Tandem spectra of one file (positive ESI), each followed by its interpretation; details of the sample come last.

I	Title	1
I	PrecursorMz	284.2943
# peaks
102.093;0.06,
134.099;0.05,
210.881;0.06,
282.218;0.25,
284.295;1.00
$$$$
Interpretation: Composition C18H38NO+; not identified further. Retention time: 7.9 min.

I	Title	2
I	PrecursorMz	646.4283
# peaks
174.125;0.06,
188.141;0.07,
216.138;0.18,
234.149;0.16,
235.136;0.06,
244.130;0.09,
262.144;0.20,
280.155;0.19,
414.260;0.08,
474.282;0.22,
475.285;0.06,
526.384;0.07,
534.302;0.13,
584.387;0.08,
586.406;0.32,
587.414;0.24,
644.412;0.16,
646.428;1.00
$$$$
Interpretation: Tentative composition C35H61NNaO8+. Retention time: 8.3 min.
Fragment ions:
  m/z 174.125 C10H17NNa+
  m/z 188.141 C11H19NNa+
  m/z 216.138 C14H18NO+
  m/z 234.149 C14H20NO2+
  m/z 244.130 C13H19NNaO2+
  m/z 262.144 C15H20NO3+
  m/z 280.155 C15H22NO4+
  m/z 414.260 C23H37NNaO4+
  m/z 474.282 C25H41NNaO6+ (loss of C10H20O2)
  m/z 526.384 C31H53NNaO4+ (loss of C4H8O4)
  m/z 534.302 C27H45NNaO8+ (loss of C8H16)
  m/z 586.406 C33H57NNaO6+ (loss of C2H4O2)
  m/z 646.428 C35H61NNaO8+ precursor

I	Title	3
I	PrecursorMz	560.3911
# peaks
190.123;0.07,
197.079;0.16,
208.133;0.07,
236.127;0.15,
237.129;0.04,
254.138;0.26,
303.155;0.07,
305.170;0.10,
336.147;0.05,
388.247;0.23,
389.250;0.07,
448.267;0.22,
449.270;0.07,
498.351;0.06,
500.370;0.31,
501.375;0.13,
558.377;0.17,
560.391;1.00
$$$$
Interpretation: Ion C31H55NNaO6+, likely [M+Na]+ of C31H55NO6; structure open. Retention time: 8.3 min.
Fragment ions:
  m/z 190.123 C12H16NO+
  m/z 208.133 C12H18NO2+
  m/z 303.155 C16H24NaO4+
  m/z 305.170 C16H26NaO4+
  m/z 388.247 C21H35NNaO4+ (loss of C10H20O2)
  m/z 448.267 C23H39NNaO6+ (loss of C8H16)
  m/z 500.370 C29H51NNaO4+ (loss of C2H4O2)
  m/z 560.391 C31H55NNaO6+ precursor

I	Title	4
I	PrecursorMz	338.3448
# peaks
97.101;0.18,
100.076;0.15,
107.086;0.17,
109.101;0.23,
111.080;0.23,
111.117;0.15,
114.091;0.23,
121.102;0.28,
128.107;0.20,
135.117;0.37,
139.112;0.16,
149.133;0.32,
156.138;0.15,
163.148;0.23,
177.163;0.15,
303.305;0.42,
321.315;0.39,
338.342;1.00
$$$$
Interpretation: Probably FA 22:1 amide, C22H43NO, as [M+H]+. Retention time: 8.6 min.
Fragment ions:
  m/z 97.101 C7H13+
  m/z 100.076 C5H10NO+
  m/z 107.086 C8H11+
  m/z 109.101 C8H13+
  m/z 111.080 C7H11O+
  m/z 111.117 C8H15+
  m/z 114.091 C6H12NO+
  m/z 121.102 C9H13+
  m/z 128.107 C7H14NO+
  m/z 135.117 C10H15+
  m/z 139.112 C9H15O+ (loss of C13H29N)
  m/z 149.133 C11H17+ (loss of C11H27NO)
  m/z 156.138 C9H18NO+ (loss of C13H26)
  m/z 163.148 C12H19+ (loss of C10H25NO)
  m/z 177.163 C13H21+ (loss of C9H23NO)
  m/z 303.305 C22H39+ (loss of H2O + NH3)
  m/z 321.315 C22H41O+ (loss of NH3)
  m/z 338.342 C22H44NO+ precursor

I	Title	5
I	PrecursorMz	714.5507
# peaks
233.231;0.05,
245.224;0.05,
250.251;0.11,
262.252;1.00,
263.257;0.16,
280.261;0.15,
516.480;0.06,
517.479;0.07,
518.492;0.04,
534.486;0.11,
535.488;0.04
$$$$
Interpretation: A weak lead: HexCer 34:2;O3, C40H75NO9, [M+H]+. Retention time: 8.7 min.
Fragment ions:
  m/z 250.251 C17H32N+
  m/z 262.252 C18H32N+
  m/z 280.261 C18H34NO+
  m/z 516.480 C34H62NO2+ (loss of C6H14O7)
  m/z 518.492 C34H64NO2+ (loss of C6H12O7)
  m/z 534.486 C34H64NO3+ (loss of C6H12O6)

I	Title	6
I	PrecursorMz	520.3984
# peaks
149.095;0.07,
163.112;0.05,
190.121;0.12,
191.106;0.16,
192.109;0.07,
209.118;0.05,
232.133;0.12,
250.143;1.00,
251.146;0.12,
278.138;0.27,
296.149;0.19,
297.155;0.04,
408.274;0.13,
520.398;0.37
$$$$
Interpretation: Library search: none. Tentative formulas, best first: C31H54NO5+ (84% of fragment height). If C31H54NO5+: fragments: 408.274 C23H38NO5+, 296.149 C15H22NO5+, 278.138 C15H20NO4+, 250.143 C14H20NO3+, 232.133 C14H18NO2+, 209.118 C12H17O3+, 191.106 C12H15O2+, 190.121 C12H16NO+, 163.112 C11H15O+, 149.095 C10H13O+. Retention time: 8.8 min.

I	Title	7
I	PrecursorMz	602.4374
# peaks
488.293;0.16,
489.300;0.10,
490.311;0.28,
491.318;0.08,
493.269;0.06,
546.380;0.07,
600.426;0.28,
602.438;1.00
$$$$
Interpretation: Tentative composition C34H61NNaO6+. A better scan would help confirm this. Retention time: 8.9 min.

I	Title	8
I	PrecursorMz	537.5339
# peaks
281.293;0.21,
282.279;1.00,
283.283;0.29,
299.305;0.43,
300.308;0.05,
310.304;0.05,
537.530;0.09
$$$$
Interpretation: Tentatively N-[2-(hexadecanoylamino)ethyl]hexadecanamide, CCCCCCCCCCCCCCCC(=O)NCCNC(=O)CCCCCCCCCCCCCCC or a related isomer (C34H68N2O2, [M+H]+). Class: Fatty Acyls. Retention time: 9.0 min.
Fragment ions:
  m/z 281.293 C18H37N2+
  m/z 282.279 C18H36NO+
  m/z 299.305 C18H39N2O+
  m/z 537.530 C34H69N2O2+ precursor
Possible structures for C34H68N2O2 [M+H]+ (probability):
  0.68 N-[2-(hexadecanoylamino)ethyl]hexadecanamide, CCCCCCCCCCCCCCCC(=O)NCCNC(=O)CCCCCCCCCCCCCCC
  0.32 none of these

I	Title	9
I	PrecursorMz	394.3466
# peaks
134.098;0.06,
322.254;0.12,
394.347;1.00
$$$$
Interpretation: Tentative composition C28H44N+. Class: Benzene and substituted derivatives. Retention time: 9.1 min.
Fragment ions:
  m/z 134.098 C9H12N+
  m/z 322.254 C23H32N+ (loss of C5H12)
  m/z 394.347 C28H44N+ precursor
Possible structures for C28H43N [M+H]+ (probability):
  0.19 DODPA, CC(C)(C)CC(C)(C)c1ccc(Nc2ccc(C(C)(C)CC(C)(C)C)cc2)cc1
  0.81 none of these

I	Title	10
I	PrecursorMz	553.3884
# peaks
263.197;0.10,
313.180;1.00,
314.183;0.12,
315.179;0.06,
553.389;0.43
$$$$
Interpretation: Ion C30H58NaO5S+, likely [M+Na]+ of C30H58O5S; structure open. Retention time: 9.3 min.
Fragment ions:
  m/z 263.197 C15H28NaO2+
  m/z 313.180 C15H30NaO3S+
  m/z 553.389 C30H58NaO5S+ precursor
Possible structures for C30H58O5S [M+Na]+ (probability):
  0.37 Didodecyl 3,3'-sulphinylbispropionate, CCCCCCCCCCCCOC(=O)CC[S+]([O-])CCC(=O)OCCCCCCCCCCCC
  0.63 none of these

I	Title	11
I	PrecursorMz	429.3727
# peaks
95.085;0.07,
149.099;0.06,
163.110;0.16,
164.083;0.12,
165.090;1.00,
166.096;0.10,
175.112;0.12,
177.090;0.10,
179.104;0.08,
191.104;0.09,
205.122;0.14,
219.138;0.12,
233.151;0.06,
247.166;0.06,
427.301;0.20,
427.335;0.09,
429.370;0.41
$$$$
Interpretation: Ion C29H49O2+, likely [M+H]+ of C29H48O2; structure open. Class: Prenol lipids. Retention time: 9.9 min.
Fragment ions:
  m/z 95.085 C7H11+
  m/z 165.090 C10H13O2+
  m/z 175.112 C12H15O+
  m/z 177.090 C11H13O2+
  m/z 205.122 C13H17O2+
  m/z 219.138 C14H19O2+
  m/z 429.370 C29H49O2+ precursor
Possible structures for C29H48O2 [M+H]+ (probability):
  0.30 C=C(C)CCCC(C)CCCC(C)CCCC1(C)CCc2c(C)c(O)c(C)c(C)c2O1
  0.03 C=C(C)C(CCC(C)CCCC(C)C)CCC1(C)CCc2c(C)c(O)c(C)c(C)c2O1
  0.67 none of these

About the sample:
Organism or sample type: Solanum umbelliferum
Instrument: maXis
Method: maXis QTOF, C18, positive mode
Material: leaf
Dataset: 3D Nightshade MaXis
MassIVE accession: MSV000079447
